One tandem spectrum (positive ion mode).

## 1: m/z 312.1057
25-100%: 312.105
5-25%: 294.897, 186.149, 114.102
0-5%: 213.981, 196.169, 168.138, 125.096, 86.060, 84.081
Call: Low-mass fragments fit 86.060 C4H8NO+, 84.081 C5H10N+. Possible markers: 84.081 (lysine or pipecolate immonium). Formula: undetermined. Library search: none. RT 175 s.

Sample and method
Organism: Tunicata
Instrument: Q Exactive
Preparation in this study: Frozen tunicate tissue extracted with dichloromethane-methanol (2:1); reverse phase C18 LC, ESI positive, Q Exactive.
Study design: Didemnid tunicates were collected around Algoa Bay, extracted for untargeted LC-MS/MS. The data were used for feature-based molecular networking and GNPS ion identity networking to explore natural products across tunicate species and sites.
This injection: material: tunicate tissue; method: C18 reverse phase, ESI positive, Q Exactive; extract: dichloromethane-methanol (2:1)
Project: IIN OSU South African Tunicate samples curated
